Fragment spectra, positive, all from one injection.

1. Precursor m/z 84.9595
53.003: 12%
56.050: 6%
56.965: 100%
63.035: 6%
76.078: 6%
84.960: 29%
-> Neutral losses: CO to 56.965. RT 10.7 min.

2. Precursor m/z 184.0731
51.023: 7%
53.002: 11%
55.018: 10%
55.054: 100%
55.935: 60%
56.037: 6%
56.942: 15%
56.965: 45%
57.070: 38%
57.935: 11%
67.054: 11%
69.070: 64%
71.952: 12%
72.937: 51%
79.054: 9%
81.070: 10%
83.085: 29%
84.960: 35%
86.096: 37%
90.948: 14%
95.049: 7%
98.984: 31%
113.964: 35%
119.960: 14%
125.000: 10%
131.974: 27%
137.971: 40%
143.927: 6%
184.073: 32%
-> Tentative composition C5H15NO4P+. Possibly formed in the source. RT 10.8 min.

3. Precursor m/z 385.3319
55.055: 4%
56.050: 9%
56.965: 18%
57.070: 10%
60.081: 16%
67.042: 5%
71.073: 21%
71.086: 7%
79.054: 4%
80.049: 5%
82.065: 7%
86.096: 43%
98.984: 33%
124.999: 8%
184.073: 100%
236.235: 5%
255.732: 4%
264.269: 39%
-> Small ions: 86.096 C5H12N+, 82.065 C5H8N+, 80.049 C5H6N+, 71.086 C5H11+, 60.081 C3H10N+, 57.070 C4H9+, 56.050 C3H6N+. RT 10.9 min.

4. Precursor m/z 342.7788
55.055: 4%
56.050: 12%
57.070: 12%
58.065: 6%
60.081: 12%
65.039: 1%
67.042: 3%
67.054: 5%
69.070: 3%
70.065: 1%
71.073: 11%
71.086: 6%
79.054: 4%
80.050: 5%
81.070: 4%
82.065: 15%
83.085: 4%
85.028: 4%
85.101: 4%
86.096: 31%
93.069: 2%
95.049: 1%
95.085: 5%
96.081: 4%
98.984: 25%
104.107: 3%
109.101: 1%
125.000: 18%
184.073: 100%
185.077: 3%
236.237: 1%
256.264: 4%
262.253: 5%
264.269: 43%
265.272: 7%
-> Small ions: 86.096 C5H12N+, 82.065 C5H8N+, 80.050 C5H6N+, 71.086 C5H11+, 60.081 C3H10N+, 58.065 C3H8N+, 57.070 C4H9+, 56.050 C3H6N+. RT 11.2 min.

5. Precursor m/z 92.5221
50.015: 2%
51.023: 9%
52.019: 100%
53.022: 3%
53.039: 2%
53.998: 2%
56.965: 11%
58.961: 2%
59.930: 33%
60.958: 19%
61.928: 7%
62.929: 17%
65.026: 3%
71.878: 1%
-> No confident match or formula. RT 11.6 min.

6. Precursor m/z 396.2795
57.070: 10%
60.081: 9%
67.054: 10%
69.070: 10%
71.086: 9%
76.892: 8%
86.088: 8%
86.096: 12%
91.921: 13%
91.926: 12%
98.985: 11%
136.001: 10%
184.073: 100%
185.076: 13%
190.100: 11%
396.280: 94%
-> Small ions: 86.096 C5H12N+, 71.086 C5H11+, 69.070 C5H9+, 67.054 C5H7+, 60.081 C3H10N+, 57.070 C4H9+. RT 13.5 min.

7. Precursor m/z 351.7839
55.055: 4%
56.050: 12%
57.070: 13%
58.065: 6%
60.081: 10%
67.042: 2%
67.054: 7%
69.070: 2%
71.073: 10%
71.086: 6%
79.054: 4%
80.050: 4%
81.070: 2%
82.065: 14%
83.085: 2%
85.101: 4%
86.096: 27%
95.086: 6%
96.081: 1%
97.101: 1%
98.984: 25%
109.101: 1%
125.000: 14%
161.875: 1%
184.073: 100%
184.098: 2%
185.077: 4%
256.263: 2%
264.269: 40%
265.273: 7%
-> Small ions: 95.086 C7H11+, 86.096 C5H12N+, 82.065 C5H8N+, 71.086 C5H11+, 67.054 C5H7+, 60.081 C3H10N+, 58.065 C3H8N+, 57.070 C4H9+, 56.050 C3H6N+. RT 13.6 min.

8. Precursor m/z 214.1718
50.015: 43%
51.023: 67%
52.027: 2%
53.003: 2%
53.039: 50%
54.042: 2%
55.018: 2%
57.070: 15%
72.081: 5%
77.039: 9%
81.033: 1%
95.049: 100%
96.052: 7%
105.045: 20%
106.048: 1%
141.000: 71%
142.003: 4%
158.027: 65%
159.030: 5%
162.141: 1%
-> Not annotated. RT 14.7 min.

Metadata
Sample origin: Homo sapiens
Mass spectrometer: Q Exactive
Material: plasma
Clinical group: first episode psychosis
Project: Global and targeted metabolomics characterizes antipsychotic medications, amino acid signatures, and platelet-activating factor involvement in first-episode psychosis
